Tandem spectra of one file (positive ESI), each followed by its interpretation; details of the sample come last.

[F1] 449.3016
strong (>30%): 155.0094 [C3H8O5P+] 183.0422 [C5H12O5P+]
medium (5-30%): 98.9836 [H4O4P+] 127.0142 163.1585 201.0549 305.2836 [C21H37O+] 313.2554 361.1919 409.3453 410.3470 411.3082 447.2621 449.3009 [C23H46O6P+ precursor]
-> Tentative composition C23H46O6P+. A better scan would help confirm this. Confidence 0.77. It comes off at 9.9 min.
Candidates for C23H45O6P [M+H]+, with the chance of each: CCCCCCCCC=CCCCCCCCC1OCC(COP(=O)(OC)OC)O1 0.15; not listed 0.85

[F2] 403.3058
strong (>30%): 171.1376 [C10H19O2+]
medium (5-30%): 123.0450 172.1419 401.3388
weak (<5%): 337.2058
-> [M+H]+ of C22H42O6; best candidate, uncertain: Triethylene glycol bis(2-ethylhexanoate), CCCCC(CC)C(=O)OCCOCCOCCOC(=O)C(CC)CCCC. Confidence 0.64. It comes off at 10.0 min.
Candidates for C22H42O6 [M+H]+, with the chance of each: Triethylene glycol bis(2-ethylhexanoate), CCCCC(CC)C(=O)OCCOCCOCCOC(=O)C(CC)CCCC 0.64; not listed 0.36

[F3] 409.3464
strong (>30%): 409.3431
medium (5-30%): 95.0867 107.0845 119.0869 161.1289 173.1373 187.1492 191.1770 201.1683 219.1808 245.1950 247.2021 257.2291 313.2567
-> Not annotated. It comes off at 9.9 min.

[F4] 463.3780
strong (>30%): 165.0907 [C10H13O2+] 427.3565 [C29H47O2+]
medium (5-30%): 149.0948 177.0915 [C11H13O2+] 205.1214 [C13H17O2+] 428.3587 445.3660 [C29H49O3+]
weak (<5%): 83.0842 163.1125 166.0941 191.1063 [C12H15O2+] 203.1078 231.1390
-> Tentatively Cc1c(C)c2c(c(C)c1O)CCC(C)(CCCC(C)CCCC(C)(O)CCCC(C)(C)O)O2 or a related isomer (C29H50O4, [M+H]+). Class: Prenol lipids. Confidence 0.51. It comes off at 10.1 min.
Candidates for C29H50O4 [M+H]+, with the chance of each: Cc1c(C)c2c(c(C)c1O)CCC(C)(CCCC(C)CCCC(C)(O)CCCC(C)(C)O)O2 0.37; CC1=C(C)C(=O)C(CCC(C)(O)CCCC(C)CCCC(C)CCCC(C)(C)O)=C(C)C1=O 0.10; Cc1c(C)c2c(c(C)c1O)CCC(C)(CCCC(C)CC(O)CC(C)CCCC(C)(C)O)O2 0.09; Cc1c(C)c2c(c(C)c1O)CC(O)C(C)(CCCC(C)CCCC(C)CCCC(C)CO)O2 (in silico) 0.04; not listed 0.40

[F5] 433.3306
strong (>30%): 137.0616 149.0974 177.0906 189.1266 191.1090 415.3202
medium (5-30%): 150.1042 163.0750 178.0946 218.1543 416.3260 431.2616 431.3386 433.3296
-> The ion is C27H45O4+. It comes off at 9.9 min.

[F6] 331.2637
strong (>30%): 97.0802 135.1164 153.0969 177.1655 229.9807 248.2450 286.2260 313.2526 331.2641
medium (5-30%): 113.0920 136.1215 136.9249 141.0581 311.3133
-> The ion is C22H35O2+. Some main peaks are unassigned, so the spectrum may be mixed. It comes off at 10.2 min.

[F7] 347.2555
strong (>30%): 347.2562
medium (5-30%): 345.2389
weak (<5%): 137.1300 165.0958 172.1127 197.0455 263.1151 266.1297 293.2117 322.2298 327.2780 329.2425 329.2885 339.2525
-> Tentative composition C20H36NaO3+. Another ion of the same compound would help confirm this. It comes off at 10.0 min.

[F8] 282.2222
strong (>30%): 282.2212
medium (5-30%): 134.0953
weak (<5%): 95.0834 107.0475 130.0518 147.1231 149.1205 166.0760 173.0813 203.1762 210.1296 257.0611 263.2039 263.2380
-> Tentative composition C20H28N+. It comes off at 10.2 min.

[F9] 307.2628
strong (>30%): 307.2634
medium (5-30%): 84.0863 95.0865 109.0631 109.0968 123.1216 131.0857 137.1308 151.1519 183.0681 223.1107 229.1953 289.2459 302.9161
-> Tentative composition C20H35O2+. Some main peaks are unassigned, so the spectrum may be mixed. It comes off at 10.1 min.

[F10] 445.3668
strong (>30%): 165.0913 [C10H13O2+] 427.3573 [C29H47O2+]
medium (5-30%): 81.0694 [C6H9+] 149.0972 150.1029 155.0105 166.0958 173.0940 177.0934 205.1221 [C13H17O2+] 345.2814 409.3498 428.3654 [C29H48O2+•] 443.3236
-> C29H49O3+; most likely C29H48O3 as [M+H]+. No structure assigned. A better scan would help confirm this. Confidence 0.73. It comes off at 10.0 min.

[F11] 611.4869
strong (>30%): 279.2321 [C18H31O2+] 297.2408 575.4639 [C36H63O5+] 593.4774 [C36H65O6+] 609.2703 611.4863 [C36H67O7+ precursor]
medium (5-30%): 109.1008 [C8H13+] 137.1332 [C10H17+] 261.2226 280.2381 557.4440 576.4705 591.2577 594.4833
-> Tentative composition C36H67O7+. Confidence 0.56. It comes off at 10.0 min.

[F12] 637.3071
strong (>30%): 337.0228 [C11H15O8P2+] 581.2399 [C29H43O8P2+] 637.3046 [C33H51O8P2+ precursor]
medium (5-30%): 147.1172 [C11H15+] 239.0474 [C11H12O4P+] 393.0870 [C15H23O8P2+] 469.1185 [C21H27O8P2+] 525.1801 [C25H35O8P2+] 526.1845 582.2484 [C29H44O8P2+•] 633.4706 634.4732 635.4713
weak (<5%): 583.2450
-> Tentative composition C33H51O8P2+. Confidence 0.58. It comes off at 10.2 min.
Candidates for C33H50O8P2 [M+H]+, with the chance of each: CC(C)(C)c1ccc(OP2(=O)OCC3(CO2)COP(=O)(Oc2ccc(C(C)(C)C)cc2C(C)(C)C)OC3)c(C(C)(C)C)c1 0.47; not listed 0.53

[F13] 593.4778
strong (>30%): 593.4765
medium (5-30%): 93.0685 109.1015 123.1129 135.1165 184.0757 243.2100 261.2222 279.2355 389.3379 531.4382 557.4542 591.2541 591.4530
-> Low-mass fragments fit 135.1165 C10H15+, 109.1015 C8H13+. It comes off at 10.0 min.

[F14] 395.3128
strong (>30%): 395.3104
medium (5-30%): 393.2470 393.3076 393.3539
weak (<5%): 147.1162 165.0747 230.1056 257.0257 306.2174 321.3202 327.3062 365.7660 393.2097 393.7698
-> Low-mass fragments fit 147.1162 C11H15+. It comes off at 10.1 min.

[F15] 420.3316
strong (>30%): 171.1387 [C10H19O2+]
medium (5-30%): 123.0434 [C7H7O2+] 149.1351 155.0103 165.0969 172.1430 183.0414 401.3423 402.3479 414.3517
weak (<5%): 125.1312 355.2162 378.2444 403.3105
-> Likely Triethylene glycol bis(2-ethylhexanoate), CCCCC(CC)C(=O)OCCOCCOCCOC(=O)C(CC)CCCC or a close isomer (C22H42O6, [M+NH4]+). Confidence 0.75. It comes off at 10.0 min.
Candidates for C22H42O6 [M+NH4]+, with the chance of each: Triethylene glycol bis(2-ethylhexanoate), CCCCC(CC)C(=O)OCCOCCOCCOC(=O)C(CC)CCCC 0.43; 2-[2-(2-octanoyloxyethoxy)ethoxy]ethyl octanoate, CCCCCCCC(=O)OCCOCCOCCOC(=O)CCCCCCC 0.03; not listed 0.54

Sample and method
Sample origin: Mus musculus
MS platform: maXis
Preparation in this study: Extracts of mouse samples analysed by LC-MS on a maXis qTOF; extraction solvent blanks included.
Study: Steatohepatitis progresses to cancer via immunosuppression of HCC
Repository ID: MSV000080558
